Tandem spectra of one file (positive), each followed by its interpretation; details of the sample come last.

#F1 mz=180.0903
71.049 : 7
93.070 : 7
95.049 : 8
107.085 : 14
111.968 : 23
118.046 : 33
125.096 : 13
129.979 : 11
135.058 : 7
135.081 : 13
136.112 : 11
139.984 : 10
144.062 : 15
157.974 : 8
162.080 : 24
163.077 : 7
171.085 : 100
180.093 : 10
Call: Neutral losses: H2O to 162.080. Low-mass fragments fit 107.085 C8H11+. RT 48 s.

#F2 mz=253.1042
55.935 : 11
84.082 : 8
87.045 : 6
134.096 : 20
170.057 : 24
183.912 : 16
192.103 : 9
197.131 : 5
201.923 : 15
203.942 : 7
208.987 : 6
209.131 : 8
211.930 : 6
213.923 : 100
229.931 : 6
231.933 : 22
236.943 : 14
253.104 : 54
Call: Ion formula probably C11H18NaO5+. This spectrum alone may not be enough to confirm it. Much of the strong signal is not assigned to this ion. RT 45 s.

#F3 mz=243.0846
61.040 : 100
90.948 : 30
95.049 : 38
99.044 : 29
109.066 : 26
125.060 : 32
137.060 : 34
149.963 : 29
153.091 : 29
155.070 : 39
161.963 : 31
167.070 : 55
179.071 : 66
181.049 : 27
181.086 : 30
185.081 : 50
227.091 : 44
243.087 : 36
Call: Not annotated. RT 43 s.

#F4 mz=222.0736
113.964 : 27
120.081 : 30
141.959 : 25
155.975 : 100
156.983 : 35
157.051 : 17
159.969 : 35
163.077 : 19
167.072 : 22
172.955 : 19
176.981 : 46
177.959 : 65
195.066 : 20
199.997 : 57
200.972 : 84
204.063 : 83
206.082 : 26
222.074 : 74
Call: Ion formula probably C9H13NNaO4+. Much of the strong signal is not assigned to this ion. RT 42 s.

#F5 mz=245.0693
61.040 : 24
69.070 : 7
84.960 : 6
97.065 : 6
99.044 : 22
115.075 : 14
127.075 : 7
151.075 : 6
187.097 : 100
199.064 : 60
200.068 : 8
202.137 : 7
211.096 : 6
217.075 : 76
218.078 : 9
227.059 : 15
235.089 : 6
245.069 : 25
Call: Neutral losses: H2O to 227.059, CO to 217.075, CH2O2 to 199.064. Low-mass fragments fit 69.070 C5H9+. RT 46 s.

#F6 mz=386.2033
70.065 : 76 C4H8N+
84.081 : 10 C5H10N+
86.097 : 6 C5H12N+
114.066 : 62 C4H8N3O+
116.071 : 48 C5H10NO2+
151.040 : 6
166.066 : 6 C12H8N+
166.100 : 31 C10H14O2+•
183.102 : 7 C10H15O3+
184.076 : 7 C12H10NO+
212.107 : 9 C14H14NO+ loss of C2H14N4O5
225.081 : 6
225.136 : 11 C12H19NO3+•
229.134 : 27 C14H17N2O+ loss of C2H11N3O5
271.142 : 13
323.174 : 9
374.078 : 6
386.202 : 100 precursor
Call: Ion formula probably C16H28N5O6+. This scan alone may not settle the call. (p = 0.67). RT 45 s.

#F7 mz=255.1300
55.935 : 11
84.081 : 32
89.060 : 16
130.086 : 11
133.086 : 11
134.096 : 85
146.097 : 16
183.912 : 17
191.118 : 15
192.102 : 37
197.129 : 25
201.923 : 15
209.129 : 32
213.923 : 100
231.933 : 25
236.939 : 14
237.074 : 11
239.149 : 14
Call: Low-mass fragments fit 89.060 C4H9O2+, 84.081 C5H10N+. RT 43 s.

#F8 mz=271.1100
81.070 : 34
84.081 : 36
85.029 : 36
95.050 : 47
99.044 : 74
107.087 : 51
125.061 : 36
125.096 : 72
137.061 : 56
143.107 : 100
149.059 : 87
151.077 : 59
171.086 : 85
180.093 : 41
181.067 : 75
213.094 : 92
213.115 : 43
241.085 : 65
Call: Low-mass fragments fit 107.087 C8H11+, 95.050 C6H7O+, 85.029 C4H5O2+, 84.081 C5H10N+, 81.070 C6H9+. Tentative formulas, best first: C12H19N2O3S+, score 0.11. RT 49 s.

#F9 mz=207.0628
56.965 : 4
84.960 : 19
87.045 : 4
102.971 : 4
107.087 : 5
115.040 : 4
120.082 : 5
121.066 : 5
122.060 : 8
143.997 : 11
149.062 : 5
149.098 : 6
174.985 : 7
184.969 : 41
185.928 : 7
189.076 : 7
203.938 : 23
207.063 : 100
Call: Low-mass fragments fit 107.087 C8H11+, 87.045 C4H7O2+. RT 47 s.

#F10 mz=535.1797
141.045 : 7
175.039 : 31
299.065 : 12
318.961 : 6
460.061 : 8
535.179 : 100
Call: Ion formula C24H32NaO12+; adduct and structure open. This scan alone may not settle the call. RT 41 s.

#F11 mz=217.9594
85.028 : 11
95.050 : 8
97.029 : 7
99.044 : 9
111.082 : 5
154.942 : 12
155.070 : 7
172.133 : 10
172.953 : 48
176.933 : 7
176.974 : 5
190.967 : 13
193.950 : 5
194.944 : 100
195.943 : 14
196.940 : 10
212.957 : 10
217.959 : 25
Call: Reads as iron adduct ion (FeC8H6N2S+). (p = 0.87). RT 45 s.

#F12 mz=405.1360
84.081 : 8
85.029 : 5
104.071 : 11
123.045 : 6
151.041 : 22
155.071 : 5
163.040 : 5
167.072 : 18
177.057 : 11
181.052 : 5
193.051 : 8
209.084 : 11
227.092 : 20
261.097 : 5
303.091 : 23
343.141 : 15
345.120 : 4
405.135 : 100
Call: Low-mass fragments fit 123.045 C7H7O2+, 104.071 C4H10NO2+, 85.029 C4H5O2+, 84.081 C5H10N+. RT 41 s.

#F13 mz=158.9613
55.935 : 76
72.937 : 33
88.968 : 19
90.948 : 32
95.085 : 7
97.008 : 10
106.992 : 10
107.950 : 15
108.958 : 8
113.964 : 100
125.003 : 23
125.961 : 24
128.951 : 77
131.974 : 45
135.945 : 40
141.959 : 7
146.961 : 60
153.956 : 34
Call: Reads as inorganic or metal-containing ion. (p = 0.80). RT 42 s.

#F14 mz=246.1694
61.040 : 27
69.070 : 9 C5H9+ loss of C7H15NO4
83.049 : 8 C5H7O+ loss of C7H17NO3
99.044 : 31 C5H7O2+ loss of C7H17NO2
115.075 : 12 C6H11O2+ loss of C6H13NO2
125.060 : 9 C7H9O2+ loss of C5H15NO2
127.075 : 9 C7H11O2+ loss of C5H13NO2
151.075 : 12 C9H11O2+ loss of C3H13NO2
153.054 : 8
167.073 : 9
169.086 : 12 C9H13O3+ loss of C3H11NO
183.102 : 7 C10H15O3+ loss of C2H9NO
187.096 : 100 C9H15O4+ loss of C3H9N
188.100 : 9
193.089 : 10
195.102 : 9
211.097 : 7
246.170 : 49 precursor
Call: Ion formula probably C12H24NO4+. This scan alone may not settle the call. (p = 0.81). RT 40 s.

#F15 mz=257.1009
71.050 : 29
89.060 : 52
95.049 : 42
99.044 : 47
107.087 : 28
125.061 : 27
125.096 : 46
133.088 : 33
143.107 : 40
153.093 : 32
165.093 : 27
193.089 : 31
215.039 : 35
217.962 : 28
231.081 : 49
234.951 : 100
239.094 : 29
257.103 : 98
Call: Neutral losses: C6H10O5 to 95.049. Low-mass fragments fit 107.087 C8H11+, 89.060 C4H9O2+, 71.050 C4H7O+. RT 50 s.

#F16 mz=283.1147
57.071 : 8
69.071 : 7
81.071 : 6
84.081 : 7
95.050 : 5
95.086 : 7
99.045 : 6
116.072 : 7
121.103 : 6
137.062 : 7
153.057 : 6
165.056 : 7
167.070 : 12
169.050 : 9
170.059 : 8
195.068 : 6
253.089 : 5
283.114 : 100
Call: Low-mass fragments fit 116.072 C5H10NO2+, 99.045 C5H7O2+, 95.086 C7H11+, 95.050 C6H7O+, 81.071 C6H9+, 69.071 C5H9+, 57.071 C4H9+. RT 43 s.

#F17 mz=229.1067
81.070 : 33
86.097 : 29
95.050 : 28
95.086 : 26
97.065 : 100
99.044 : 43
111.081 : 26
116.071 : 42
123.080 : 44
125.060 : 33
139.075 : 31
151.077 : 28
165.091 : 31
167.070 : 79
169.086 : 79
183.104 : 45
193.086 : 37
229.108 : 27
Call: Neutral losses: 2 H2O to 193.086, C2H4O2 to 169.086, CH2O2 + H2O to 165.091, C5H8O4 to 97.065. Low-mass fragments fit 111.081 C7H11O+, 95.086 C7H11+, 95.050 C6H7O+, 86.097 C5H12N+, 81.070 C6H9+. RT 45 s.

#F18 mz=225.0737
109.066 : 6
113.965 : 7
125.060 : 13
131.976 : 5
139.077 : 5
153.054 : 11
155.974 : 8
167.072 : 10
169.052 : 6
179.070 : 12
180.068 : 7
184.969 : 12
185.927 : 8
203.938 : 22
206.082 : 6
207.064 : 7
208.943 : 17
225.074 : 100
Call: Ion formula probably C9H14NaO5+. Another ion of the same compound would help confirm this. RT 44 s.

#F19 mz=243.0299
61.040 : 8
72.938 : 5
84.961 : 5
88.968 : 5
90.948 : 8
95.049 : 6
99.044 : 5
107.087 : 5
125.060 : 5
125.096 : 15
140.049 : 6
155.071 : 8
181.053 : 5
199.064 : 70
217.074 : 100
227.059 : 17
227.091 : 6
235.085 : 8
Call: Reads as iron adduct ion (FeC7H13N3O3+). (p = 0.73). RT 48 s.

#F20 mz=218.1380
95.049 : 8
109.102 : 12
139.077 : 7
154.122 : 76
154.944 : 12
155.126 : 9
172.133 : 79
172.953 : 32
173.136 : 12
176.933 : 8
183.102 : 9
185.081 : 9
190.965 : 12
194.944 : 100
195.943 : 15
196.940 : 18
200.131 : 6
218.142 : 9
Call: Ion formula C10H20NO4+; adduct and structure open. This scan alone may not settle the call. Much of the strong signal is not assigned to this ion. RT 49 s.

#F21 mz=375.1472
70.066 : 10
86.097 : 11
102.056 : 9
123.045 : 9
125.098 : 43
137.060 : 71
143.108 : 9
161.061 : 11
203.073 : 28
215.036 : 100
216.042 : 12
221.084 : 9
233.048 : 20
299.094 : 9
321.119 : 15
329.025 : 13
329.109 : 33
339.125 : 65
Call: Ion formula probably C12H24N4NaO8+. Another ion of the same compound would help confirm this. RT 50 s.

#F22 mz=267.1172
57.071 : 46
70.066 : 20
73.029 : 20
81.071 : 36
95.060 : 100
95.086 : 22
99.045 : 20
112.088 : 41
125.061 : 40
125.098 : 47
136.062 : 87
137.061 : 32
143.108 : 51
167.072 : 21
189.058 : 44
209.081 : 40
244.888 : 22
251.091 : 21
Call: Low-mass fragments fit 125.061 C7H9O2+, 99.045 C5H7O2+, 95.086 C7H11+, 95.060 C5H7N2+, 81.071 C6H9+, 73.029 C3H5O2+, 70.066 C4H8N+, 57.071 C4H9+. RT 46 s.

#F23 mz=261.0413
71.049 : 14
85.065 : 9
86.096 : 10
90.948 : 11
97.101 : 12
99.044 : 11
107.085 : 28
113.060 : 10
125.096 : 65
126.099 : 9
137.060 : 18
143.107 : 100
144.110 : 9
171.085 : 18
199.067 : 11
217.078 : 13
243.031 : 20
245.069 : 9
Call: Neutral losses: H2O to 243.031. Low-mass fragments fit 107.085 C8H11+. RT 48 s.

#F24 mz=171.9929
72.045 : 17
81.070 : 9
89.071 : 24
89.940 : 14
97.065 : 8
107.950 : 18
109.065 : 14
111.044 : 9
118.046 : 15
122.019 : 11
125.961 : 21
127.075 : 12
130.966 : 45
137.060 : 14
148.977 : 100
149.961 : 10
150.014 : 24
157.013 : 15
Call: Reads as inorganic or metal-containing ion. This scan alone may not settle the call. (p = 0.78). RT 45 s.

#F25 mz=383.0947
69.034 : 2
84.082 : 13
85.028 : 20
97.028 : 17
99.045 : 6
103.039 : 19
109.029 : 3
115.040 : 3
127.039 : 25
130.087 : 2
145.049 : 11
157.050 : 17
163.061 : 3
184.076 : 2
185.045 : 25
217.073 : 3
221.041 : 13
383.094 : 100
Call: Neutral losses: C6H10O5 to 221.041. Low-mass fragments fit 130.087 C6H12NO2+, 109.029 C6H5O2+, 103.039 C4H7O3+, 99.045 C5H7O2+, 85.028 C4H5O2+, 84.082 C5H10N+, 69.034 C4H5O+. RT 41 s.

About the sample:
Source: Homo sapiens
Acquired on: Q Exactive
Preparation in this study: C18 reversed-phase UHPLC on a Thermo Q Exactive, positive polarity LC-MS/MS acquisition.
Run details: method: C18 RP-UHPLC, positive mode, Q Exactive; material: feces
Data set: ONR HumanStudy
Repository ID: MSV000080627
